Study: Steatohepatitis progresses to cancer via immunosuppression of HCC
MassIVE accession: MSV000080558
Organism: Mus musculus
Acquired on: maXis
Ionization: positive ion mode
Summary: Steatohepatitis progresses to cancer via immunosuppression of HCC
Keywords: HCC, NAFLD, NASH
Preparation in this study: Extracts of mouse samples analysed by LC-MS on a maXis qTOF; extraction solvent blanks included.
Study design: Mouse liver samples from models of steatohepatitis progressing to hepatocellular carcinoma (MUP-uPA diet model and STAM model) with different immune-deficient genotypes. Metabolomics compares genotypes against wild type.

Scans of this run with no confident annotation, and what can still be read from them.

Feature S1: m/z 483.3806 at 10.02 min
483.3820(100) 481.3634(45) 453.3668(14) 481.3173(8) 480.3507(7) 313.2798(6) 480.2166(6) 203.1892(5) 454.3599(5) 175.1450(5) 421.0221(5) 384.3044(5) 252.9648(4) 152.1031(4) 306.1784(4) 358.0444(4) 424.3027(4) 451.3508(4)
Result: Best ion formula, uncertain: C30H52NaO3+. This scan alone may not settle the call.

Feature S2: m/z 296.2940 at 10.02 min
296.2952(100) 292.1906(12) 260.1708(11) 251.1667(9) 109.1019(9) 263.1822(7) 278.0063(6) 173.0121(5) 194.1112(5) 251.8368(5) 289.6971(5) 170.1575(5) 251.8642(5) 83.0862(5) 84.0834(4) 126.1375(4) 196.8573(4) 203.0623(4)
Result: Best ion formula, uncertain: C19H38NO+. This scan alone may not settle the call.

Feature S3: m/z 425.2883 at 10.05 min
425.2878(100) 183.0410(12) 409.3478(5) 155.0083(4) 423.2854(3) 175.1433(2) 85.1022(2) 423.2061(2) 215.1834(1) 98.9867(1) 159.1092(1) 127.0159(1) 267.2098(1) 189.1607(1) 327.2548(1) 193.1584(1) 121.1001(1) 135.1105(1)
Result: Best ion formula, uncertain: C22H42NaO6+. This ion alone may not settle the call.

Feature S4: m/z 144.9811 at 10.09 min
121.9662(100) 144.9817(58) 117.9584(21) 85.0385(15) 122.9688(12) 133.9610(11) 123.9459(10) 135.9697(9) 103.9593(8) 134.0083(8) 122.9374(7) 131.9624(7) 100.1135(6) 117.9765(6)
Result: Reads as inorganic or metal-containing ion.

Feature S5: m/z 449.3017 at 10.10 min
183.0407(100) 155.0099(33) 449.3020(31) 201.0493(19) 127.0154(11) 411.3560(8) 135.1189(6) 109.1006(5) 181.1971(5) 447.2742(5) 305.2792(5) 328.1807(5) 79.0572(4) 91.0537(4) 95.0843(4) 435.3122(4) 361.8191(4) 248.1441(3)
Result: Best ion formula, uncertain: C23H46O6P+. This scan alone may not settle the call.
Structure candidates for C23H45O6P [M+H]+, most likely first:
CCCCCCCCC=CCCCCCCCC1OCC(COP(=O)(OC)OC)O1 (0.22)
not listed (0.78)
Peaks:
109.1006 = C8H13+
127.0154 = C2H8O4P+
155.0099 = C3H8O5P+
183.0407 = C5H12O5P+
449.3020 = C23H46O6P+ precursor

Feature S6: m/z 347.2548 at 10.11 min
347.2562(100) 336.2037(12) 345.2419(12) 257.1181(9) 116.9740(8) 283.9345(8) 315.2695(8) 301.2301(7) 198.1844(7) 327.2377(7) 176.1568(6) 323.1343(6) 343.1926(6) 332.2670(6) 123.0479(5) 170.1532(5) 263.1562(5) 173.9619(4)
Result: Best ion formula, uncertain: C20H36NaO3+. This scan alone may not settle the call.

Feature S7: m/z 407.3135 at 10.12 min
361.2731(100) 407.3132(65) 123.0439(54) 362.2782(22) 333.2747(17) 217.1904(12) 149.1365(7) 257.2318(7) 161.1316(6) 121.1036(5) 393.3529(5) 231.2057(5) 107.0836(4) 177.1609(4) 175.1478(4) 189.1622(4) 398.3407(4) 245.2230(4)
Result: Best ion formula, uncertain: C25H43O4+.
Peaks:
123.0439 = C7H7O2+
161.1316 = C12H17+
175.1478 = C13H19+
361.2731 = C23H37O3+
407.3132 = C25H43O4+ precursor

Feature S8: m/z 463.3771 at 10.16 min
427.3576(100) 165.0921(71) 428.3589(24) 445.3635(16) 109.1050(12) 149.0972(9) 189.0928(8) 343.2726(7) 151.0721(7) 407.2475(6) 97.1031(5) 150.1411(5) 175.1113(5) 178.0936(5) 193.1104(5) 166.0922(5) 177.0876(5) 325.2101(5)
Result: Best ion formula, uncertain: C29H51O4+.

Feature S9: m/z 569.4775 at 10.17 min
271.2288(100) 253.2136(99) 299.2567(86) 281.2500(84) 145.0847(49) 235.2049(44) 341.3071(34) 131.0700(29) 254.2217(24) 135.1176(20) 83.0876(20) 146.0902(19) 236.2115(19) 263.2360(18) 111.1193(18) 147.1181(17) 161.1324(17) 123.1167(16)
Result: By mass alone: 161.1324 C12H17+, 123.1167 C9H15+. No formula scored well. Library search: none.

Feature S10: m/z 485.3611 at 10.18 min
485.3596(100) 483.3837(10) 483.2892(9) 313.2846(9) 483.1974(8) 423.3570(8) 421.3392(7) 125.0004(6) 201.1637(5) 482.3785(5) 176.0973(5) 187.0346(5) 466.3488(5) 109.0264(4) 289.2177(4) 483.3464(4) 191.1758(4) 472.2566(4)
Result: Best ion formula, uncertain: C29H50NaO4+. This ion alone may not settle the call.

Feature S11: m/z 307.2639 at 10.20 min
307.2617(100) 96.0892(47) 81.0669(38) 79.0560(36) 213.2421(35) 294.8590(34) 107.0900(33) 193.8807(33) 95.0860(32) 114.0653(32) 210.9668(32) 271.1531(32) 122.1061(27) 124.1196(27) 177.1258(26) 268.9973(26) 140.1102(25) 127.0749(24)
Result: The ion is C20H35O2+. This scan alone may not settle the call. Much of the strong signal is not assigned to this ion.

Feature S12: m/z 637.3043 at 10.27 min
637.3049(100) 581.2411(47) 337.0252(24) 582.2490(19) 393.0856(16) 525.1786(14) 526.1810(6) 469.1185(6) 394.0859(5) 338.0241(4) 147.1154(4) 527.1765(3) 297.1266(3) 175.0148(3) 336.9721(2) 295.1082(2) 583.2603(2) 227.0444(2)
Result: Best ion formula, uncertain: C33H51O8P2+.
Structure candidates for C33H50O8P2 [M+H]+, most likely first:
CC(C)(C)c1ccc(OP2(=O)OCC3(CO2)COP(=O)(Oc2ccc(C(C)(C)C)cc2C(C)(C)C)OC3)c(C(C)(C)C)c1 (0.47)
not listed (0.53)
Peaks:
175.0148 = C6H8O4P+
297.1266 = C22H17O+
337.0252 = C18H10O5P+
393.0856 = C15H23O8P2+
469.1185 = C21H27O8P2+
525.1786 = C25H35O8P2+
581.2411 = C29H43O8P2+
582.2490 = C29H44O8P2+•
637.3049 = C33H51O8P2+ precursor

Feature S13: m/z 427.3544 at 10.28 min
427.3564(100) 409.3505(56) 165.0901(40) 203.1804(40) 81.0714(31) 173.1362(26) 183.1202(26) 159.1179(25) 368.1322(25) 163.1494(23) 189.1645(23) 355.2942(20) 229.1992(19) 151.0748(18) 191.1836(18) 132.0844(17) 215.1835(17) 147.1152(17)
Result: The ion is C29H47O2+. This scan alone may not settle the call. Much of the strong signal is not assigned to this ion.

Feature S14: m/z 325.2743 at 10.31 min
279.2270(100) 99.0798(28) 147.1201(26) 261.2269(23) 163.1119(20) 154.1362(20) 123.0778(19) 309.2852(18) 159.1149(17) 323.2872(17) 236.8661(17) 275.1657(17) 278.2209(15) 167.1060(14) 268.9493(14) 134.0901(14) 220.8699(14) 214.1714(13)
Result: The ion is C20H37O3+. This scan alone may not settle the call. Much of the strong signal is not assigned to this ion.

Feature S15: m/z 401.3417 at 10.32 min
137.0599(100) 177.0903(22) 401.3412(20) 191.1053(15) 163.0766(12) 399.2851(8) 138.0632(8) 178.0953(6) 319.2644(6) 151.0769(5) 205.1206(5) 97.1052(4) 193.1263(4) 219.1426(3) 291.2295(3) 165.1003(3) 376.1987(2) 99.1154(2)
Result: The ion is C27H45O2+. This scan alone may not settle the call.
Structure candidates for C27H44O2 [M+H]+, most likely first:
CC(=CCCC(C)CCCC1(C)CCc2cc(O)cc(C)c2O1)CCCC(C)C (0.06)
CC(C)=CCCC(C)CCCC(C)CCCC1(C)CCc2cc(O)cc(C)c2O1 (0.06)
CC(=CCCC1(C)CCc2cc(O)cc(C)c2O1)CCCC(C)CCCC(C)C (0.03)
not listed (0.85)
Peaks:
137.0599 = C8H9O2+
177.0903 = C11H13O2+
319.2644 = C21H35O2+
401.3412 = C27H45O2+ precursor

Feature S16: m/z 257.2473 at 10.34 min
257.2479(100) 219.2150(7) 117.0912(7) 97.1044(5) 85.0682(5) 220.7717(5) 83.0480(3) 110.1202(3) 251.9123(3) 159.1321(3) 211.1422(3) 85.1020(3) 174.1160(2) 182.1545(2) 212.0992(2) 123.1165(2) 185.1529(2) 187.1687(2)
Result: Likely formula C16H32O2 ([M+H]+, ion C16H33O2+).

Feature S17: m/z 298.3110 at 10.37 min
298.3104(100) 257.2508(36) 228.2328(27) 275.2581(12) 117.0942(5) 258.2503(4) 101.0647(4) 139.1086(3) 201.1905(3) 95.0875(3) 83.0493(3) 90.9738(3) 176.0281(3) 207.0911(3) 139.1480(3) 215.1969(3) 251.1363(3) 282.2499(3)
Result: The ion is C19H40NO+. This scan alone may not settle the call.

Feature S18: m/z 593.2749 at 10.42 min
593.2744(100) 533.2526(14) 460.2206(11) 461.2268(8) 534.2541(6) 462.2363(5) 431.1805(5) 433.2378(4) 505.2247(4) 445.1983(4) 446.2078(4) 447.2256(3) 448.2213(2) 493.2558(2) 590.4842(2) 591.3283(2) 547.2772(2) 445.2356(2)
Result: Best ion formula, uncertain: C35H37N4O5+. Class: Tetrapyrroles and derivatives.
Peaks:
445.1983 = C26H27N3O4+•
446.2078 = C26H28N3O4+
447.2256 = C27H31N2O4+
448.2213 = C26H30N3O4+
460.2206 = C27H30N3O4+
462.2363 = C27H32N3O4+
533.2526 = C33H33N4O3+
593.2744 = C35H37N4O5+ precursor

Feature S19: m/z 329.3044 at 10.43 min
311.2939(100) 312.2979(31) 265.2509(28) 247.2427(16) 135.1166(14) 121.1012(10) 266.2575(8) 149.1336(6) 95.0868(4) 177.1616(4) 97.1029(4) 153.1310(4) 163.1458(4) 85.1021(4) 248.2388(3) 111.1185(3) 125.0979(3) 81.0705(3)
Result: Likely formula C20H40O3 ([M+H]+, ion C20H41O3+). This scan alone may not settle the call.
Peaks:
121.1012 = C9H13+
135.1166 = C10H15+
247.2427 = C18H31+
311.2939 = C20H39O2+

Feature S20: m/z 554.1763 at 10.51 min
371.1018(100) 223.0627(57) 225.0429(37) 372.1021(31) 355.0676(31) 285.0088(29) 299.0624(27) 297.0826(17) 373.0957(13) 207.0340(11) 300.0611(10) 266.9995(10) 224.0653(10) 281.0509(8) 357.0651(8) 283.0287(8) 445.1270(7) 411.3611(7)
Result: Reads as siloxane background ion.

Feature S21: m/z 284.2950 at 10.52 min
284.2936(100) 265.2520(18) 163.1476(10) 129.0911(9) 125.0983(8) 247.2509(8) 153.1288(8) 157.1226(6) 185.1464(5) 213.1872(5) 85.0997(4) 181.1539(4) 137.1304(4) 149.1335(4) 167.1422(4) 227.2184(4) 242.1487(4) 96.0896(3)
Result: Best ion formula, uncertain: C18H38NO+.

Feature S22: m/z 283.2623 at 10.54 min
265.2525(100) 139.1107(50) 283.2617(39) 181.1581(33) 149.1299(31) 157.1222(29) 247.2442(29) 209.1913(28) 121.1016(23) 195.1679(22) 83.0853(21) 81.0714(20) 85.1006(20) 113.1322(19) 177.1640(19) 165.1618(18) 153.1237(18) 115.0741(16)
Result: The ion is C18H35O2+.

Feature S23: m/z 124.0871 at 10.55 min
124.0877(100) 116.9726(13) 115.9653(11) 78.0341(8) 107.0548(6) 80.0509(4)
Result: Likely formula C6H9N3 ([M+H]+, ion C6H10N3+).

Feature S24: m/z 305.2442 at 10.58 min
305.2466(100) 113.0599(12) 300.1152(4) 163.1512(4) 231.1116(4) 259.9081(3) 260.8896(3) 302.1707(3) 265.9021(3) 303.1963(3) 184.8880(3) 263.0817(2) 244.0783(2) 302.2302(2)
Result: The ion is C18H34NaO2+. This ion alone may not settle the call.

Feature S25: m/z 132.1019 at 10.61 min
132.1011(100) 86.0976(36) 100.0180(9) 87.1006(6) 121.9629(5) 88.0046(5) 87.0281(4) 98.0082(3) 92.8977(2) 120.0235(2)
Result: The ion is C6H14NO2+. This scan alone may not settle the call.
